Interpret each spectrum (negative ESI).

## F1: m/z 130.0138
72.008 / 41 = C2H2NO2- (loss of C2H2O2); 88.039 / 31; 100.003 / 100 = C3H2NO3- (loss of CH2O); 130.014 / 28 = C4H4NO4- (precursor)
Interpretation: Ion C4H4NO4-, likely [M-H]- of C4H5NO4; structure open. (p = 0.85) The spectrum may be mixed. RT = 2.4 min Energy setting: 57.

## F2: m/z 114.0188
68.995 / 24; 69.998 / 34; 70.029 / 100 = C3H4NO- (loss of CO2); 114.018 / 12 = C4H4NO3- (precursor)
Interpretation: Ion C4H4NO3-, likely [M-H]- of C4H5NO3; structure open. (p = 0.81). RT = 2.4 min Energy setting: 57.
Chance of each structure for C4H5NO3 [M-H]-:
  Maleamic acid, NC(=O)C=CC(=O)O, p=0.37
  4-hydroxyiminobut-2-enoic acid, O=C(O)C=CC=NO, p=0.05
  4-oxoazetidine-2-carboxylic acid, O=C1CC(C(=O)O)N1, p=0.05
  not listed, p=0.53

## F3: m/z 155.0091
111.019 / 100 = C4H3N2O2- (loss of CO2)
Interpretation: Likely Orotic acid, O=C(O)c1cc(O)nc(O)n1 (C5H4N2O4, [M-H]-). (p = 0.73). RT = 2.5 min Energy setting: 57.
Chance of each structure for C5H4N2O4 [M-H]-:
  Orotic acid, O=C(O)c1cc(O)nc(O)n1, p=0.73
  not listed, p=0.27

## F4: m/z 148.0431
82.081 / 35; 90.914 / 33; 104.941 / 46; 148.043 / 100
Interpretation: Ion formula probably C5H10NO2S-. Some main peaks are unassigned, so the spectrum may be mixed. RT = 2.4 min Energy setting: 57.

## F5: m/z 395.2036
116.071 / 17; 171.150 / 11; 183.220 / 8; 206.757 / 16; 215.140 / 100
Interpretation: Losses from the precursor: C6H12O6 to 215.140. Formula candidates: C16H31N2O9-, score 0.13. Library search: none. RT = 2.4 min Energy setting: 57.

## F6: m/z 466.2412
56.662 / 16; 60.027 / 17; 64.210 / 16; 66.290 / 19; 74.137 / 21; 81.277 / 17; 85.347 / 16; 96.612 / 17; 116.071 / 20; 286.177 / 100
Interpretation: Ion formula probably C17H41NO11P-. This ion alone may not settle the call. Some main peaks are unassigned, so the spectrum may be mixed. RT = 2.4 min Energy setting: 57.

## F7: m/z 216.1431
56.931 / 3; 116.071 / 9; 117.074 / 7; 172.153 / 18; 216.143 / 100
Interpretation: The ion is C10H19N2O3-. What was isolated is the M+1 isotope of that ion. RT = 2.4 min Energy setting: 57.

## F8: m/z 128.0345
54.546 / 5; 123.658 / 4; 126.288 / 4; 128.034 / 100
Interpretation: Ion formula probably C5H6NO3-. Possibly formed in the source. RT = 2.4 min Energy setting: 57.

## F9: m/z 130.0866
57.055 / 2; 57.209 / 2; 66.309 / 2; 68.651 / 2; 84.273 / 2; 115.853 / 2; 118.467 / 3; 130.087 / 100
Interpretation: Ion formula probably C6H12NO2-. A better scan would help confirm this. RT = 2.4 min Energy setting: 57.

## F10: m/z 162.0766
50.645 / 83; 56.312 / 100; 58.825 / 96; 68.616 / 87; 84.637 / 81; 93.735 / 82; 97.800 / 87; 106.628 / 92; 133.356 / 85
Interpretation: Ion formula probably C6H12NO4-. This ion alone may not settle the call. Some main peaks are unassigned, so the spectrum may be mixed. RT = 2.4 min Energy setting: 57.

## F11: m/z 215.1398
59.013 / 1 = C2H3O2- (loss of C8H16N2O); 63.937 / 1; 64.896 / 1; 74.024 / 3 = C2H4NO2- (loss of C8H15NO); 89.024 / 2 = C3H5O3- (loss of C7H14N2); 100.076 / 1 = C5H10NO- (loss of C5H9NO2); 114.092 / 2 = C6H12NO- (loss of C4H7NO2); 116.071 / 16 = C5H10NO2- (loss of C5H9NO); 158.082 / 2 = C7H12NO3- (loss of C3H7N); 171.077 / 4 = C7H11N2O3- (loss of C3H8); 171.150 / 22 = C9H19N2O- (loss of CO2); 179.056 / 1; 215.140 / 100 = C10H19N2O3- (precursor)
Interpretation: [M-H]- of C10H20N2O3; a weak lead is Valylvaline, CC(C)C(N)C(=O)NC(C(=O)O)C(C)C or something close to it. (p = 0.54) The spectrum may be mixed. RT = 2.4 min Energy setting: 57.
Chance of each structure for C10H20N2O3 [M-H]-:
  Valylvaline, CC(C)C(N)C(=O)NC(C(=O)O)C(C)C, p=0.54
  2-(5-aminopentanoylamino)-3-methylbutanoic acid, CC(C)C(NC(=O)CCCCN)C(=O)O, p=0.08
  3-methyl-2-[[2-(propan-2-ylamino)acetyl]amino]butanoic acid, CC(C)NCC(=O)NC(C(=O)O)C(C)C, p=0.03
  not listed, p=0.35

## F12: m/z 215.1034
74.024 / 36 = C2H4NO2- (loss of C7H11NO2); 86.024 / 14 = C3H4NO2- (loss of C6H11NO2); 89.024 / 16 = C3H5O3- (loss of C6H10N2O); 114.092 / 37 = C6H12NO- (loss of C3H3NO3); 116.071 / 44 = C5H10NO2- (loss of C4H5NO2); 141.103 / 10 = C7H13N2O- (loss of C2H2O3); 149.900 / 7; 152.803 / 7; 171.077 / 19 = C7H11N2O3- (loss of C2H4O); 171.150 / 66; 215.105 / 100 = C9H15N2O4- (precursor)
Interpretation: Ion C9H15N2O4-, likely [M-H]- of C9H16N2O4; structure open. Likely class: Carboxylic acids and derivatives. (p = 0.90) The spectrum may be mixed. RT = 2.4 min Energy setting: 57.

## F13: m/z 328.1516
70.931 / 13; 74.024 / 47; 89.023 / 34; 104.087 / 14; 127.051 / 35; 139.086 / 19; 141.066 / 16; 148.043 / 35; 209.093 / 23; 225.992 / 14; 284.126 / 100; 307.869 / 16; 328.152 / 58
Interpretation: Reads as metal adduct ion. (p = 0.56). RT = 2.4 min Energy setting: 57.

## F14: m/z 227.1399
82.065 / 4 = C5H8N- (loss of C6H11NO3); 96.044 / 2 = C5H6NO- (loss of C6H13NO2); 112.076 / 5 = C6H10NO- (loss of C5H9NO2); 114.055 / 34 = C5H8NO2- (loss of C6H11NO); 183.150 / 5 = C10H19N2O- (loss of CO2); 198.943 / 2; 222.259 / 2; 227.140 / 100 = C11H19N2O3- (precursor)
Interpretation: [M-H]- of C11H20N2O3; probably Leucylproline, CC(C)CC(N)C(=O)N1CCCC1C(=O)O or a near isomer. (p = 0.75). RT = 2.4 min Energy setting: 57.
Chance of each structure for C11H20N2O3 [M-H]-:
  Leucylproline, CC(C)CC(N)C(=O)N1CCCC1C(=O)O, p=0.75
  H-Ile-Pro-OH, CCC(C)C(N)C(=O)N1CCCC1C(=O)O, p=0.08
  not listed, p=0.17

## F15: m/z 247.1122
51.955 / 1; 115.086 / 1 = C5H11N2O- (loss of C5H8O2S); 141.103 / 11 = C7H13N2O- (loss of C3H6O2S); 148.043 / 5 = C5H10NO2S- (loss of C5H9NO); 155.118 / 11 = C8H15N2O- (loss of C2H4O2S); 199.108 / 23 = C9H15N2O3- (loss of CH4S); 203.122 / 2 = C9H19N2OS- (loss of CO2); 247.112 / 100 = C10H19N2O3S- (precursor)
Interpretation: [M-H]- of C10H20N2O3S; probably CSCCC(NC(=O)C(N)C(C)C)C(=O)O or a near isomer. Likely class: Carboxylic acids and derivatives. (p = 0.84). RT = 2.4 min Energy setting: 57.
Chance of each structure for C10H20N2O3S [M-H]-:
  CSCCC(NC(=O)C(N)C(C)C)C(=O)O, p=0.84
  not listed, p=0.16

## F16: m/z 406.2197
116.071 / 32 = C5H10NO2-; 118.031 / 31; 119.034 / 100 = C4H7O4-; 286.178 / 79 = C11H29NO5P- (loss of C4H8O4)
Interpretation: Ion formula probably C15H37NO9P-. A better scan would help confirm this. (p = 0.79). RT = 2.4 min Energy setting: 57.

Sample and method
Instrument: Thermo Q Exactive HF hybrid Orbitrap
Preparation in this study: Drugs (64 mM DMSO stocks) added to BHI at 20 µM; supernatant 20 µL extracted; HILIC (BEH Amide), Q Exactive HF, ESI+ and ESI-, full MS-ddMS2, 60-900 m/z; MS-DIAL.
Sample metadata: treatment: Imipraminehydrochloride; medium: Brain Heart Infusion; material: bacterial growth medium; dose: 20 µM; run type: medium control
Data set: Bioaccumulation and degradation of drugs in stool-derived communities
